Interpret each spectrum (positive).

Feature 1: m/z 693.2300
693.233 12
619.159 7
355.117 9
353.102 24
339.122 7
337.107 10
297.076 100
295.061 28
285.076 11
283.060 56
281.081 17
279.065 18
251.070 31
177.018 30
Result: Tentative formulas, best first: C40H37O11+ (score 0.14, explains 100%). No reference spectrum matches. Retention 486 s.

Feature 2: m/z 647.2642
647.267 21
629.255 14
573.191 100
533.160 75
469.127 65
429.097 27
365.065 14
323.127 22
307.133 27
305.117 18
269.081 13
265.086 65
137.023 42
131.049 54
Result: C40H39O8+; most likely C40H38O8 as [M+H]+. No structure assigned. Estimated probability 0.82. Retention 487 s.
Annotated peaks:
- 131.049 = C9H7O+
- 137.023 = C7H5O3+
- 265.086 = C17H13O3+
- 269.081 = C16H13O4+
- 305.117 = C20H17O3+
- 307.133 = C20H19O3+
- 323.127 = C20H19O4+
- 365.065 = C20H13O7+
- 429.097 = C25H17O7+
- 469.127 = C28H21O7+
- 533.160 = C33H25O7+
- 573.191 = C36H29O7+ (C4H10O lost)
- 629.255 = C40H37O7+ (H2O lost)
- 647.267 = C40H39O8+ precursor

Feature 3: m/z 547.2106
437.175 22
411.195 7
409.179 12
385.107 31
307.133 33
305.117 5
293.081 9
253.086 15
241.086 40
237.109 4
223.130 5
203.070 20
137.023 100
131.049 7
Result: Ion formula probably C35H31O6+. This ion alone may not settle the call. Estimated probability 0.87. Retention 490 s.
Annotated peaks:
- 131.049 = C9H7O+
- 137.023 = C7H5O3+
- 203.070 = C12H11O3+
- 241.086 = C15H13O3+
- 253.086 = C16H13O3+
- 293.081 = C18H13O4+
- 305.117 = C20H17O3+
- 307.133 = C20H19O3+
- 385.107 = C24H17O5+
- 409.179 = C28H25O3+
- 411.195 = C28H27O3+
- 437.175 = C29H25O4+

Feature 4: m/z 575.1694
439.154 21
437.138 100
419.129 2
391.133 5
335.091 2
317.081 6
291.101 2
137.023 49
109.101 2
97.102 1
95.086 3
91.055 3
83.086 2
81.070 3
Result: Ion formula probably C35H27O8+. Estimated probability 0.82. Retention 491 s.
Annotated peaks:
- 137.023 = C7H5O3+
- 317.081 = C20H13O4+
- 391.133 = C27H19O3+
- 437.138 = C28H21O5+
- 439.154 = C28H23O5+

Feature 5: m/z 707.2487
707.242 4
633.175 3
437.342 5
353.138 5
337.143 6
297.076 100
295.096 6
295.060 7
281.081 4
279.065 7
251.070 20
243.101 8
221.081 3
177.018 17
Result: Tentative formulas, best first: C41H39O11+ (score 0.18, explains 93%). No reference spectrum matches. Retention 492 s.

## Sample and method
Sample origin: Glycyrrhiza lepidota
Instrument: Orbitrap Fusion
Setting: botanical garden, adult live plants
Project: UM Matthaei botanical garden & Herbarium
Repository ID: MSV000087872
